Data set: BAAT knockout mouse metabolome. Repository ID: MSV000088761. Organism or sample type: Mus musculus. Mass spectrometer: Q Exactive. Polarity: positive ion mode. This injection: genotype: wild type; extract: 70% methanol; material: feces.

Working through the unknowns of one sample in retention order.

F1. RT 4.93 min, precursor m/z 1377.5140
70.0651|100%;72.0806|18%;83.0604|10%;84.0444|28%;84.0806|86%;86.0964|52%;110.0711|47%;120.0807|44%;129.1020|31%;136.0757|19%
By mass alone: 136.0757 C8H10NO+, 129.1020 C6H13N2O+, 120.0807 C8H10N+, 110.0711 C5H8N3+, 86.0964 C5H12N+, 84.0806 C5H10N+, 84.0444 C4H6NO+, 83.0604 C4H7N2+, 72.0806 C4H10N+, 70.0651 C4H8N+. Formula: undetermined. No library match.

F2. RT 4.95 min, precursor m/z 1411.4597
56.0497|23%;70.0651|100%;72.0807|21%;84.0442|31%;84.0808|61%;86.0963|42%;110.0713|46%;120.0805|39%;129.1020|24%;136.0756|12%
By mass alone: 136.0756 C8H10NO+, 129.1020 C6H13N2O+, 120.0805 C8H10N+, 110.0713 C5H8N3+, 86.0963 C5H12N+, 84.0808 C5H10N+, 84.0442 C4H6NO+, 72.0807 C4H10N+, 70.0651 C4H8N+, 56.0497 C3H6N+. Formula: undetermined. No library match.

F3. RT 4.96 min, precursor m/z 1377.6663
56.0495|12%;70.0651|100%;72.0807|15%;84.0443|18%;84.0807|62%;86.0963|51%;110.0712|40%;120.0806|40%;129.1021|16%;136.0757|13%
By mass alone: 136.0757 C8H10NO+, 129.1021 C6H13N2O+, 120.0806 C8H10N+, 110.0712 C5H8N3+, 86.0963 C5H12N+, 84.0807 C5H10N+, 84.0443 C4H6NO+, 72.0807 C4H10N+, 70.0651 C4H8N+, 56.0495 C3H6N+. Formula: undetermined. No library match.

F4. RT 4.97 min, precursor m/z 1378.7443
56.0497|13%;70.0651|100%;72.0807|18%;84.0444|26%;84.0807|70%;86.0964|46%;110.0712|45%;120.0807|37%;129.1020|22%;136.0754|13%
By mass alone: 136.0754 C8H10NO+, 129.1020 C6H13N2O+, 120.0807 C8H10N+, 110.0712 C5H8N3+, 86.0964 C5H12N+, 84.0807 C5H10N+, 84.0444 C4H6NO+, 72.0807 C4H10N+, 70.0651 C4H8N+, 56.0497 C3H6N+. Formula: undetermined. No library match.

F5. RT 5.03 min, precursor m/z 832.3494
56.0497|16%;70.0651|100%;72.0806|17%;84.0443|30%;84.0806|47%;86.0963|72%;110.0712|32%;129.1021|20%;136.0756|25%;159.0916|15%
By mass alone: 159.0916 C10H11N2+, 136.0756 C8H10NO+, 129.1021 C6H13N2O+, 110.0712 C5H8N3+, 86.0963 C5H12N+, 84.0806 C5H10N+, 84.0443 C4H6NO+, 72.0806 C4H10N+, 70.0651 C4H8N+, 56.0497 C3H6N+. Formula: undetermined. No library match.

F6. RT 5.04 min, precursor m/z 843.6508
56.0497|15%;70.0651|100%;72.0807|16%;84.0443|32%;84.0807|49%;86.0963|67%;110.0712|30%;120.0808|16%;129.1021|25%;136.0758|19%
By mass alone: 136.0758 C8H10NO+, 129.1021 C6H13N2O+, 120.0808 C8H10N+, 110.0712 C5H8N3+, 86.0963 C5H12N+, 84.0807 C5H10N+, 84.0443 C4H6NO+, 72.0807 C4H10N+, 70.0651 C4H8N+, 56.0497 C3H6N+. Formula: undetermined. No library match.

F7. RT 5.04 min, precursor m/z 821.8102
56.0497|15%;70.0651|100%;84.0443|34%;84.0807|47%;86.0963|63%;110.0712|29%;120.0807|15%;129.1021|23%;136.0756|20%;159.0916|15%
By mass alone: 159.0916 C10H11N2+, 136.0756 C8H10NO+, 129.1021 C6H13N2O+, 120.0807 C8H10N+, 110.0712 C5H8N3+, 86.0963 C5H12N+, 84.0807 C5H10N+, 84.0443 C4H6NO+, 70.0651 C4H8N+, 56.0497 C3H6N+. Formula: undetermined. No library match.

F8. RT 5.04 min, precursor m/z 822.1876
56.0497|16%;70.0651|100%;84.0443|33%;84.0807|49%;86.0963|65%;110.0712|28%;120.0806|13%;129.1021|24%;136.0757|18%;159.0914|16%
By mass alone: 159.0914 C10H11N2+, 136.0757 C8H10NO+, 129.1021 C6H13N2O+, 120.0806 C8H10N+, 110.0712 C5H8N3+, 86.0963 C5H12N+, 84.0807 C5H10N+, 84.0443 C4H6NO+, 70.0651 C4H8N+, 56.0497 C3H6N+. Formula: undetermined. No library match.

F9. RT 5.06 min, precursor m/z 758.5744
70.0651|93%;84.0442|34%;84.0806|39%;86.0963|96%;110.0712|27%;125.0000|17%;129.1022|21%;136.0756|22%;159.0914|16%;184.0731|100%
By mass alone: 159.0914 C10H11N2+, 136.0756 C8H10NO+, 129.1022 C6H13N2O+, 110.0712 C5H8N3+, 86.0963 C5H12N+, 84.0806 C5H10N+, 84.0442 C4H6NO+, 70.0651 C4H8N+. Formula: undetermined. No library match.

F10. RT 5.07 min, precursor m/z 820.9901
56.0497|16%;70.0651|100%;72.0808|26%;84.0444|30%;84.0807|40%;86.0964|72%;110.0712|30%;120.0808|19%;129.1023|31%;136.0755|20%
By mass alone: 136.0755 C8H10NO+, 129.1023 C6H13N2O+, 120.0808 C8H10N+, 110.0712 C5H8N3+, 86.0964 C5H12N+, 84.0807 C5H10N+, 84.0444 C4H6NO+, 72.0808 C4H10N+, 70.0651 C4H8N+, 56.0497 C3H6N+. Formula: undetermined. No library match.

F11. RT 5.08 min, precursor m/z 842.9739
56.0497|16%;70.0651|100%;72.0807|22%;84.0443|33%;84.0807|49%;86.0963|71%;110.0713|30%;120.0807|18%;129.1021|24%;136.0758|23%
By mass alone: 136.0758 C8H10NO+, 129.1021 C6H13N2O+, 120.0807 C8H10N+, 110.0713 C5H8N3+, 86.0963 C5H12N+, 84.0807 C5H10N+, 84.0443 C4H6NO+, 72.0807 C4H10N+, 70.0651 C4H8N+, 56.0497 C3H6N+. Formula: undetermined. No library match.

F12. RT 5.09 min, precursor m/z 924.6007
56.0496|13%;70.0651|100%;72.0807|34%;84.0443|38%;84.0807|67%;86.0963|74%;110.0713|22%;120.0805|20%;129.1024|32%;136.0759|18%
By mass alone: 136.0759 C8H10NO+, 129.1024 C6H13N2O+, 120.0805 C8H10N+, 110.0713 C5H8N3+, 86.0963 C5H12N+, 84.0807 C5H10N+, 84.0443 C4H6NO+, 72.0807 C4H10N+, 70.0651 C4H8N+, 56.0496 C3H6N+. Formula: undetermined. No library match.

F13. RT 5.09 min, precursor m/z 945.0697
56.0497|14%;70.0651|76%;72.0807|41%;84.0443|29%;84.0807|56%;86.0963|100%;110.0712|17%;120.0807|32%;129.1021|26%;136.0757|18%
By mass alone: 136.0757 C8H10NO+, 129.1021 C6H13N2O+, 120.0807 C8H10N+, 110.0712 C5H8N3+, 86.0963 C5H12N+, 84.0807 C5H10N+, 84.0443 C4H6NO+, 72.0807 C4H10N+, 70.0651 C4H8N+, 56.0497 C3H6N+. Formula: undetermined. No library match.

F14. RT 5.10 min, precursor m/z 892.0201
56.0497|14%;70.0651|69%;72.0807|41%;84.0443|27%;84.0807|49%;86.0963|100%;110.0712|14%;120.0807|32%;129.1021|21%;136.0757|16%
By mass alone: 136.0757 C8H10NO+, 129.1021 C6H13N2O+, 120.0807 C8H10N+, 110.0712 C5H8N3+, 86.0963 C5H12N+, 84.0807 C5H10N+, 84.0443 C4H6NO+, 72.0807 C4H10N+, 70.0651 C4H8N+, 56.0497 C3H6N+. Formula: undetermined. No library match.

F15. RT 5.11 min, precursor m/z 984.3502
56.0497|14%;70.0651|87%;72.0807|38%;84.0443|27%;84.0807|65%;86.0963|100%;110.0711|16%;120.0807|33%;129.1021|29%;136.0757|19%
By mass alone: 136.0757 C8H10NO+, 129.1021 C6H13N2O+, 120.0807 C8H10N+, 110.0711 C5H8N3+, 86.0963 C5H12N+, 84.0807 C5H10N+, 84.0443 C4H6NO+, 72.0807 C4H10N+, 70.0651 C4H8N+, 56.0497 C3H6N+. Formula: undetermined. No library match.

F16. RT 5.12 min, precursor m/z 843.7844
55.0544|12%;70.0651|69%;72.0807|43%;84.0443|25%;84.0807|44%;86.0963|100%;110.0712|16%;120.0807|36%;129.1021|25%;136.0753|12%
By mass alone: 136.0753 C8H10NO+, 129.1021 C6H13N2O+, 120.0807 C8H10N+, 110.0712 C5H8N3+, 86.0963 C5H12N+, 84.0807 C5H10N+, 84.0443 C4H6NO+, 72.0807 C4H10N+, 70.0651 C4H8N+, 55.0544 C4H7+. Formula: undetermined. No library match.

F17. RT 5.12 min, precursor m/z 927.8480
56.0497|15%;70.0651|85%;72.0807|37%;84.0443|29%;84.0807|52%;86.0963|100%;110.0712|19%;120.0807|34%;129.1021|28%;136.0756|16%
By mass alone: 136.0756 C8H10NO+, 129.1021 C6H13N2O+, 120.0807 C8H10N+, 110.0712 C5H8N3+, 86.0963 C5H12N+, 84.0807 C5H10N+, 84.0443 C4H6NO+, 72.0807 C4H10N+, 70.0651 C4H8N+, 56.0497 C3H6N+. Formula: undetermined. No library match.

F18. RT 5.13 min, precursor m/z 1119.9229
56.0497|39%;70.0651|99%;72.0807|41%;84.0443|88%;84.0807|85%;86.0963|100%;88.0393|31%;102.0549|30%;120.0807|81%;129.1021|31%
By mass alone: 129.1021 C6H13N2O+, 120.0807 C8H10N+, 102.0549 C4H8NO2+, 88.0393 C3H6NO2+, 86.0963 C5H12N+, 84.0807 C5H10N+, 84.0443 C4H6NO+, 72.0807 C4H10N+, 70.0651 C4H8N+, 56.0497 C3H6N+. Formula: undetermined. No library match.

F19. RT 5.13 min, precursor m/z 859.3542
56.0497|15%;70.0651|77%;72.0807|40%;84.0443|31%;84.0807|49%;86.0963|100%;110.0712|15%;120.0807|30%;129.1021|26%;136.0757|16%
By mass alone: 136.0757 C8H10NO+, 129.1021 C6H13N2O+, 120.0807 C8H10N+, 110.0712 C5H8N3+, 86.0963 C5H12N+, 84.0807 C5H10N+, 84.0443 C4H6NO+, 72.0807 C4H10N+, 70.0651 C4H8N+, 56.0497 C3H6N+. Formula: undetermined. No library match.

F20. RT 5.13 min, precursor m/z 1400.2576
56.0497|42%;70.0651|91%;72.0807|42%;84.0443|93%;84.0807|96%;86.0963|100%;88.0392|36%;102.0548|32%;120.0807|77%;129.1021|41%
By mass alone: 129.1021 C6H13N2O+, 120.0807 C8H10N+, 102.0548 C4H8NO2+, 88.0392 C3H6NO2+, 86.0963 C5H12N+, 84.0807 C5H10N+, 84.0443 C4H6NO+, 72.0807 C4H10N+, 70.0651 C4H8N+, 56.0497 C3H6N+. Formula: undetermined. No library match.

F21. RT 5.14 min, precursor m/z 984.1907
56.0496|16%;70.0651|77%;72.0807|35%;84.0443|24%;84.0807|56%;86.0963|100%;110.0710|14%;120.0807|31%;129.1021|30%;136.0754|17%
By mass alone: 136.0754 C8H10NO+, 129.1021 C6H13N2O+, 120.0807 C8H10N+, 110.0710 C5H8N3+, 86.0963 C5H12N+, 84.0807 C5H10N+, 84.0443 C4H6NO+, 72.0807 C4H10N+, 70.0651 C4H8N+, 56.0496 C3H6N+. Formula: undetermined. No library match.

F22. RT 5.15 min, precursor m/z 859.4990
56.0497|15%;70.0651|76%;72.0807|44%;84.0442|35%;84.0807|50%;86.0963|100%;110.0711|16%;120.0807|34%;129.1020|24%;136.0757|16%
By mass alone: 136.0757 C8H10NO+, 129.1020 C6H13N2O+, 120.0807 C8H10N+, 110.0711 C5H8N3+, 86.0963 C5H12N+, 84.0807 C5H10N+, 84.0442 C4H6NO+, 72.0807 C4H10N+, 70.0651 C4H8N+, 56.0497 C3H6N+. Formula: undetermined. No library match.

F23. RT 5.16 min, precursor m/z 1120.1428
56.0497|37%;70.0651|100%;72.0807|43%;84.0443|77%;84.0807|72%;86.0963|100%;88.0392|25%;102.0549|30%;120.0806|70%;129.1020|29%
By mass alone: 129.1020 C6H13N2O+, 120.0806 C8H10N+, 102.0549 C4H8NO2+, 88.0392 C3H6NO2+, 86.0963 C5H12N+, 84.0807 C5H10N+, 84.0443 C4H6NO+, 72.0807 C4H10N+, 70.0651 C4H8N+, 56.0497 C3H6N+. Formula: undetermined. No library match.

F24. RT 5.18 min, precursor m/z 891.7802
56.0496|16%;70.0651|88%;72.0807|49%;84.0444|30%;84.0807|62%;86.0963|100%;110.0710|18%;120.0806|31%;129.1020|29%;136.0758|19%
By mass alone: 136.0758 C8H10NO+, 129.1020 C6H13N2O+, 120.0806 C8H10N+, 110.0710 C5H8N3+, 86.0963 C5H12N+, 84.0807 C5H10N+, 84.0444 C4H6NO+, 72.0807 C4H10N+, 70.0651 C4H8N+, 56.0496 C3H6N+. Formula: undetermined. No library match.

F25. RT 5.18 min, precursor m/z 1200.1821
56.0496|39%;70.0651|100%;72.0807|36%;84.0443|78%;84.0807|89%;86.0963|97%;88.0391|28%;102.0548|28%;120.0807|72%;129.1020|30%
By mass alone: 129.1020 C6H13N2O+, 120.0807 C8H10N+, 102.0548 C4H8NO2+, 88.0391 C3H6NO2+, 86.0963 C5H12N+, 84.0807 C5H10N+, 84.0443 C4H6NO+, 72.0807 C4H10N+, 70.0651 C4H8N+, 56.0496 C3H6N+. Formula: undetermined. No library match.

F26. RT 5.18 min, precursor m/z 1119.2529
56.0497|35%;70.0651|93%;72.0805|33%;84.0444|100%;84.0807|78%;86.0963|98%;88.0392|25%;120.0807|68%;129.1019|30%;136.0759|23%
By mass alone: 136.0759 C8H10NO+, 129.1019 C6H13N2O+, 120.0807 C8H10N+, 88.0392 C3H6NO2+, 86.0963 C5H12N+, 84.0807 C5H10N+, 84.0444 C4H6NO+, 72.0805 C4H10N+, 70.0651 C4H8N+, 56.0497 C3H6N+. Formula: undetermined. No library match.

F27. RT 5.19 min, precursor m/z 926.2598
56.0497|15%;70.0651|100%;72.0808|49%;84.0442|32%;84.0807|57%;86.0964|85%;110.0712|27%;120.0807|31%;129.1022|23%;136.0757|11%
By mass alone: 136.0757 C8H10NO+, 129.1022 C6H13N2O+, 120.0807 C8H10N+, 110.0712 C5H8N3+, 86.0964 C5H12N+, 84.0807 C5H10N+, 84.0442 C4H6NO+, 72.0808 C4H10N+, 70.0651 C4H8N+, 56.0497 C3H6N+. Formula: undetermined. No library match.

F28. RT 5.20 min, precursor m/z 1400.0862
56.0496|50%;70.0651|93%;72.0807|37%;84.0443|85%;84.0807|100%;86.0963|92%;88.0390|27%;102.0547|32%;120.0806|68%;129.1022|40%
By mass alone: 129.1022 C6H13N2O+, 120.0806 C8H10N+, 102.0547 C4H8NO2+, 88.0390 C3H6NO2+, 86.0963 C5H12N+, 84.0807 C5H10N+, 84.0443 C4H6NO+, 72.0807 C4H10N+, 70.0651 C4H8N+, 56.0496 C3H6N+. Formula: undetermined. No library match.

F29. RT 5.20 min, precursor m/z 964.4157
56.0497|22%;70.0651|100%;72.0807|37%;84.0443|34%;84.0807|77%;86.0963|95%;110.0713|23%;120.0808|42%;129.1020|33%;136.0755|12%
By mass alone: 136.0755 C8H10NO+, 129.1020 C6H13N2O+, 120.0808 C8H10N+, 110.0713 C5H8N3+, 86.0963 C5H12N+, 84.0807 C5H10N+, 84.0443 C4H6NO+, 72.0807 C4H10N+, 70.0651 C4H8N+, 56.0497 C3H6N+. Formula: undetermined. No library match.

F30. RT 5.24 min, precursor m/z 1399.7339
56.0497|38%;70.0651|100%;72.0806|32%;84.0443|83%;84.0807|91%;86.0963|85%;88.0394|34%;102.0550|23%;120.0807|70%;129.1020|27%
Tentatively papuamide C, CC=C(NC(=O)C(NC(=O)CNC(=O)C(C)(O)C(O)C=CC(C)=CC(C)CC)C(C)O)C(=O)NC(C(=O)NC1C(=O)NC(COC)C(=O)NCC(=O)NC(C)C(=O)N(C)C(C(C)O)C(=O)NC(C(OC)c2ccc(O)cc2)C(=O)N2CCCCC2C(=O)OC1C(C)C)C(C)C(C)C(N)=O or a related isomer (C66H102N12O21, [M+H]+).
Peak formulas, by exact mass: 129.1020 C6H13N2O+; 120.0807 C8H10N+; 102.0550 C4H8NO2+; 88.0394 C3H6NO2+; 86.0963 C5H12N+; 84.0807 C5H10N+; 84.0443 C4H6NO+; 72.0806 C4H10N+; 70.0651 C4H8N+; 56.0497 C3H6N+
Structure candidates for C66H102N12O21 [M+H]+, most likely first: papuamide C, CC=C(NC(=O)C(NC(=O)CNC(=O)C(C)(O)C(O)C=CC(C)=CC(C)CC)C(C)O)C(=O)NC(C(=O)NC1C(=O)NC(COC)C(=O)NCC(=O)NC(C)C(=O)N(C)C(C(C)O)C(=O)NC(C(OC)c2ccc(O)cc2)C(=O)N2CCCCC2C(=O)OC1C(C)C)C(C)C(C)C(N)=O: 0.24; something else: 0.76

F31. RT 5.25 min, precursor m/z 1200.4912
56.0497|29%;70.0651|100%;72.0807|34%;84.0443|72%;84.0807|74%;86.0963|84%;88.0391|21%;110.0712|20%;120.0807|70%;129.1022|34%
By mass alone: 129.1022 C6H13N2O+, 120.0807 C8H10N+, 110.0712 C5H8N3+, 88.0391 C3H6NO2+, 86.0963 C5H12N+, 84.0807 C5H10N+, 84.0443 C4H6NO+, 72.0807 C4H10N+, 70.0651 C4H8N+, 56.0497 C3H6N+. Formula: undetermined. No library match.

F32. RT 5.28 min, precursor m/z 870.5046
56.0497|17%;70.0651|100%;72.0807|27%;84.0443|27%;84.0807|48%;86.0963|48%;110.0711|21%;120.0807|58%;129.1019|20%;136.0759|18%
By mass alone: 136.0759 C8H10NO+, 129.1019 C6H13N2O+, 120.0807 C8H10N+, 110.0711 C5H8N3+, 86.0963 C5H12N+, 84.0807 C5H10N+, 84.0443 C4H6NO+, 72.0807 C4H10N+, 70.0651 C4H8N+, 56.0497 C3H6N+. Formula: undetermined. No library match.

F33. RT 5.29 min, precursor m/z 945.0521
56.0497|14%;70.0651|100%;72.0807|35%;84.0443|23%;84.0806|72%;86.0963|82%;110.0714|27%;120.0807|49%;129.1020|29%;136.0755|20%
By mass alone: 136.0755 C8H10NO+, 129.1020 C6H13N2O+, 120.0807 C8H10N+, 110.0714 C5H8N3+, 86.0963 C5H12N+, 84.0806 C5H10N+, 84.0443 C4H6NO+, 72.0807 C4H10N+, 70.0651 C4H8N+, 56.0497 C3H6N+. Formula: undetermined. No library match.

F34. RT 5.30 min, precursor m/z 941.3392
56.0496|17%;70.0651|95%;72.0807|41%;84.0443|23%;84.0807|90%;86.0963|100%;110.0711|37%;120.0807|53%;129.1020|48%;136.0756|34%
By mass alone: 136.0756 C8H10NO+, 129.1020 C6H13N2O+, 120.0807 C8H10N+, 110.0711 C5H8N3+, 86.0963 C5H12N+, 84.0807 C5H10N+, 84.0443 C4H6NO+, 72.0807 C4H10N+, 70.0651 C4H8N+, 56.0496 C3H6N+. Formula: undetermined. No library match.
